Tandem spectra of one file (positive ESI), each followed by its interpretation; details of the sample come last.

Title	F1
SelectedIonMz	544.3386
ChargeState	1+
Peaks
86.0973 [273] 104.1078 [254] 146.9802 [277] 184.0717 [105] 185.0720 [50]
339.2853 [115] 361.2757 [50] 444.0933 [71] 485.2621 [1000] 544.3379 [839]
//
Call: C26H52NNaO7P+; most likely C26H52NO7P as [M+Na]+. No structure assigned. Class: Glycerophospholipids. Estimated probability 0.90.

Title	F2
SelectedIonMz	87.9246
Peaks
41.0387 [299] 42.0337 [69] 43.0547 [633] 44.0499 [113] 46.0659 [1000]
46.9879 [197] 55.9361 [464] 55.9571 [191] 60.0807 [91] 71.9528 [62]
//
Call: Unknown.

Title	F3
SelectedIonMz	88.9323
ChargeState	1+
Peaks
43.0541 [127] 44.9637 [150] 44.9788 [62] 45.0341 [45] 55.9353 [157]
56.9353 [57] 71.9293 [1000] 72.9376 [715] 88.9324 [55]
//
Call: Reads as inorganic or metal-containing ion. Estimated probability 0.80.

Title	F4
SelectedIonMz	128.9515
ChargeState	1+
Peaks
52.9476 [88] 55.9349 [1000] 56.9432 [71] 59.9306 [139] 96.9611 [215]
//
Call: Reads as inorganic or metal-containing ion. Estimated probability 0.80.

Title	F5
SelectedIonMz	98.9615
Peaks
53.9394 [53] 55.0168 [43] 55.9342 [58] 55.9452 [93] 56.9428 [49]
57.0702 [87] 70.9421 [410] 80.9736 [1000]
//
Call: Reads as inorganic or metal-containing ion. Estimated probability 0.80.

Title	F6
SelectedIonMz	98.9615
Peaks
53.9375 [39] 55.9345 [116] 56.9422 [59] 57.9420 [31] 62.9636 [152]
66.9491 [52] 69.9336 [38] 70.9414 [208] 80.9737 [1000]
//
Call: Reads as inorganic or metal-containing ion. Estimated probability 0.80.

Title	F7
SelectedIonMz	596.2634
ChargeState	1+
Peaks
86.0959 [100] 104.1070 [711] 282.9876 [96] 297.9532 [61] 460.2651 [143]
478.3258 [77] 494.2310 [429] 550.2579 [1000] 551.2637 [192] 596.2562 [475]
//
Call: Formula candidates: C24H42N3O14+ (81% of fragment height). Neutral losses: CH2O2 to 550.2579. By mass alone: 104.1070 C5H14NO+, 86.0959 C5H12N+.

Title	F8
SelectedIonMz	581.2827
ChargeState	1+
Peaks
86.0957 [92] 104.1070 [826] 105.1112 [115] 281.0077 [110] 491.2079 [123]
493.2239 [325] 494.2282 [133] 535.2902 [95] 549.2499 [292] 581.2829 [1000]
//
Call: By mass alone: 104.1070 C5H14NO+, 86.0957 C5H12N+.

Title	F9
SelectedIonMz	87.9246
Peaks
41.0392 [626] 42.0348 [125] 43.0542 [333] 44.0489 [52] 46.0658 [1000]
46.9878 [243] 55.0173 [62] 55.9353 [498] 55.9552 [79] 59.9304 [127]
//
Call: Neutral losses: CO to 59.9304.

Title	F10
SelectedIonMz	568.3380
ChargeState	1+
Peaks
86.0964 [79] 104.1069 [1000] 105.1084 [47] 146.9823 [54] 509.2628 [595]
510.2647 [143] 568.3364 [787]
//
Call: Fragment formulas: 509.2628 C25H43NaO7P+, 146.9823 C2H5NaO4P+, 104.1069 C5H14NO+, 86.0964 C5H12N+. C28H52NNaO7P+; most likely C28H52NO7P as [M+Na]+. No structure assigned. Class: Glycerophospholipids. Estimated probability 0.75.

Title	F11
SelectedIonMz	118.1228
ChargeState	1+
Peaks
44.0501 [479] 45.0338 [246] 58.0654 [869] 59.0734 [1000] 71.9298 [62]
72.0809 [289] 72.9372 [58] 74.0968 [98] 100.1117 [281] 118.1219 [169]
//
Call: Likely N,N-Diethylethanolamine, CCN(CC)CCO (C6H15NO, [M+H]+). Class: Organonitrogen compounds. Estimated probability 0.80.
Possible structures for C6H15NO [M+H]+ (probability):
  N,N-Diethylethanolamine, CCN(CC)CCO, p=80%
  none of these, p=20%

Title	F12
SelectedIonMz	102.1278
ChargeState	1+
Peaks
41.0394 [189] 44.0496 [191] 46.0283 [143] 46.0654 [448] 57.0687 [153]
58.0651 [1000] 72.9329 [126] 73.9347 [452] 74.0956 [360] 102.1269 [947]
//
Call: Peaks explained: 58.0651 C3H8N+, 46.0654 C2H8N+. Likely Triethylamine, CCN(CC)CC (C6H15N, [M+H]+). Class: Organonitrogen compounds. Estimated probability 0.79.
Possible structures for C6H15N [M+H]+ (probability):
  Triethylamine, CCN(CC)CC, p=79%
  none of these, p=21%

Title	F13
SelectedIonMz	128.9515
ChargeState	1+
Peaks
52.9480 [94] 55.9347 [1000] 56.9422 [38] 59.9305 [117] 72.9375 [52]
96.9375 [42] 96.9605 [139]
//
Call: Reads as inorganic or metal-containing ion. Estimated probability 0.80.

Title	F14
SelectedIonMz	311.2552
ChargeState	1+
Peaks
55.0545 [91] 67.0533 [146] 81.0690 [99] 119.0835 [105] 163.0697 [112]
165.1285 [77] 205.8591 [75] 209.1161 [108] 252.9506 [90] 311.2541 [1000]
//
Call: By mass alone: 81.0690 C6H9+, 67.0533 C5H7+, 55.0545 C4H7+.

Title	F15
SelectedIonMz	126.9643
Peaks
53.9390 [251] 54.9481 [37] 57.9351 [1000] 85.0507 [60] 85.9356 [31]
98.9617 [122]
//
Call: Reads as inorganic or metal-containing ion. Estimated probability 0.80.

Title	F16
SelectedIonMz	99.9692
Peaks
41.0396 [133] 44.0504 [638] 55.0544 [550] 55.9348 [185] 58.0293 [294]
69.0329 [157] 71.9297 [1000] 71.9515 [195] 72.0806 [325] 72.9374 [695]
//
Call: No confident match or formula.

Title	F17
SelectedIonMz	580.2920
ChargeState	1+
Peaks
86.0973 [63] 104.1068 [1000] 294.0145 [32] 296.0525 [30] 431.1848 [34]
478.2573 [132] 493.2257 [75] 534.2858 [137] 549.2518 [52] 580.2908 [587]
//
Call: Neutral losses: CH2O2 to 534.2858. By mass alone: 104.1068 C5H14NO+, 86.0973 C5H12N+.

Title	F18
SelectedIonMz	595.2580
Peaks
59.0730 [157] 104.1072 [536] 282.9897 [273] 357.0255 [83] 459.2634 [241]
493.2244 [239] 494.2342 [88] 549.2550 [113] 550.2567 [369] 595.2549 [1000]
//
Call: By mass alone: 104.1072 C5H14NO+.

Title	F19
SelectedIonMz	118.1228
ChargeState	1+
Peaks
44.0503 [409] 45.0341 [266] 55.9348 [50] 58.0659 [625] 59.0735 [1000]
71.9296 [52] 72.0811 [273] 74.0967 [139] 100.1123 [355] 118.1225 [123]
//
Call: Likely N,N-Diethylethanolamine, CCN(CC)CCO (C6H15NO, [M+H]+). Class: Organonitrogen compounds. Estimated probability 0.80.
Possible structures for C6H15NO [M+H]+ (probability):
  N,N-Diethylethanolamine, CCN(CC)CCO, p=80%
  none of these, p=20%

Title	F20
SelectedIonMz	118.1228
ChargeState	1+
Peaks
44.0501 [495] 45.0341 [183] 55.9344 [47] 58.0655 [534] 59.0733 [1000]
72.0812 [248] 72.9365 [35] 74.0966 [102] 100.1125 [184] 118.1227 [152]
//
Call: Likely N,N-Diethylethanolamine, CCN(CC)CCO (C6H15NO, [M+H]+). Class: Organonitrogen compounds. Estimated probability 0.80.
Possible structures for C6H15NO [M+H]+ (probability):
  N,N-Diethylethanolamine, CCN(CC)CCO, p=80%
  none of these, p=20%

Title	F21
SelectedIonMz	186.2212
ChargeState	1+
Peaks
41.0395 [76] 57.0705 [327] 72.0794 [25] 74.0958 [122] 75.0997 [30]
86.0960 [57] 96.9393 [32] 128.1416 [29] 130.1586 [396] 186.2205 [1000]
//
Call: Ion formula probably C12H28N+. The call may need more than this one scan. Estimated probability 0.84.

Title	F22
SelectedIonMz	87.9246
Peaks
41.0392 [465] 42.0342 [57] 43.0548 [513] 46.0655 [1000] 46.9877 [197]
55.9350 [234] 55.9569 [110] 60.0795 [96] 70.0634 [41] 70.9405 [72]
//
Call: No confident match or formula.

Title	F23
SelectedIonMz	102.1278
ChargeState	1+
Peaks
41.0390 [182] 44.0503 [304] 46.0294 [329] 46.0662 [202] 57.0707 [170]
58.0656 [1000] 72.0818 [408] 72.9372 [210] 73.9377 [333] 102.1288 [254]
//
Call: Main product ions: 58.0656 C3H8N+, 57.0707 C4H9+, 44.0503 C2H6N+, 41.0390 C3H5+. Tentatively Triethylamine, CCN(CC)CC (C6H15N, [M+H]+).

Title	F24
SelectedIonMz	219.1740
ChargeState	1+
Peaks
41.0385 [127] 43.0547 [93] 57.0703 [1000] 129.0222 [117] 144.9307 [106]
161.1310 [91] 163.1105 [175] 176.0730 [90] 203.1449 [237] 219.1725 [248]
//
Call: Main product ions: 163.1105 C11H15O+, 57.0703 C4H9+, 43.0547 C3H7+, 41.0385 C3H5+. C15H23O+; most likely C15H22O as [M+H]+. No structure assigned. Estimated probability 0.80.

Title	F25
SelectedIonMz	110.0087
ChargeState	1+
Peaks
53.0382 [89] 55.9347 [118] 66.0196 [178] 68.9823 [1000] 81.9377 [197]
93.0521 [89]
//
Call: Reads as inorganic or metal-containing ion. Estimated probability 0.80.

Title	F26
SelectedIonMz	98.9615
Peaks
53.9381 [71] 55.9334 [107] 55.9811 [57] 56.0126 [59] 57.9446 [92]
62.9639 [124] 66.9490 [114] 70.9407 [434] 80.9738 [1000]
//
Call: Reads as inorganic or metal-containing ion. Estimated probability 0.80.

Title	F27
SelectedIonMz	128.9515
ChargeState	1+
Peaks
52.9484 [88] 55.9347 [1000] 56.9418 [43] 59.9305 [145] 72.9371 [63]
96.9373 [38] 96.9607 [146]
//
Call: Reads as inorganic or metal-containing ion. Estimated probability 0.80.

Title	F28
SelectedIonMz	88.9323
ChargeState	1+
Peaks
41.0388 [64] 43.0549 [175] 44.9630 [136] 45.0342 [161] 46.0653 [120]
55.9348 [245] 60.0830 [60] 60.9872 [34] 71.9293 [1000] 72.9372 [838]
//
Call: Reads as inorganic or metal-containing ion. Estimated probability 0.80.

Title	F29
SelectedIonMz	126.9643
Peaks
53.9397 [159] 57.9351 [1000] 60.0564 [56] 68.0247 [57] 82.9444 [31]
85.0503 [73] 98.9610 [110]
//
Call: Reads as inorganic or metal-containing ion. Estimated probability 0.80.

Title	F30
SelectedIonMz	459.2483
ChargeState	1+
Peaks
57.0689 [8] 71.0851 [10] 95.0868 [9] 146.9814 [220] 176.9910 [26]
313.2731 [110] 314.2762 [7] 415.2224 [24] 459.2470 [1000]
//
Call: [M+Na]+ of C21H41O7P; a weak lead is C=COP(=O)(O)OCC(O)COC(=O)CCCCCCCCCCCCCCC or something close to it. Class: Glycerophospholipids. Estimated probability 0.50.
Possible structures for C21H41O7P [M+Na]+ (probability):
  C=COP(=O)(O)OCC(O)COC(=O)CCCCCCCCCCCCCCC, p=25%
  CCCCCCCCCCCCCCCC(=O)OCC(O)COP1(=O)OCCO1 (in silico), p=10%
  none of these, p=65%

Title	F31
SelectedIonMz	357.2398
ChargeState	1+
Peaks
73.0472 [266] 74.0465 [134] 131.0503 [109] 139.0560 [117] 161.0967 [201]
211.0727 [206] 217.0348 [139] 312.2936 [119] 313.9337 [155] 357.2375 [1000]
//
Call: No confident match or formula.

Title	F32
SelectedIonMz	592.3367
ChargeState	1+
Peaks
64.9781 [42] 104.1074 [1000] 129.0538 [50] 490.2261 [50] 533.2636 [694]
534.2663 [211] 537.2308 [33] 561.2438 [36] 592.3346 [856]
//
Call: Fragments: 533.2636 C27H43NaO7P+, 104.1074 C5H14NO+. A weak lead: LPC 22:5, C30H52NO7P, [M+Na]+. Estimated probability 0.56.

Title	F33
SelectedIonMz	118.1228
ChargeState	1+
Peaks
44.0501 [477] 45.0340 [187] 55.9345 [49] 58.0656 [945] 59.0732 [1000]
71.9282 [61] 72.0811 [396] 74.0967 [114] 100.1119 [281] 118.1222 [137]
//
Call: Likely N,N-Diethylethanolamine, CCN(CC)CCO (C6H15NO, [M+H]+). Class: Organonitrogen compounds. Estimated probability 0.80.
Possible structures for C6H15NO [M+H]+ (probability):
  N,N-Diethylethanolamine, CCN(CC)CCO, p=80%
  none of these, p=20%

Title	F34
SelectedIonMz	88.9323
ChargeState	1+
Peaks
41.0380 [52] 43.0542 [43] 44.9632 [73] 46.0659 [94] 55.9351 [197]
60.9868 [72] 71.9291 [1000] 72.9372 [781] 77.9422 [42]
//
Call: Reads as inorganic or metal-containing ion. Estimated probability 0.80.

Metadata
Source: Homo sapiens
Mass spectrometer: 6545 Q-TOF LC/MS
Project: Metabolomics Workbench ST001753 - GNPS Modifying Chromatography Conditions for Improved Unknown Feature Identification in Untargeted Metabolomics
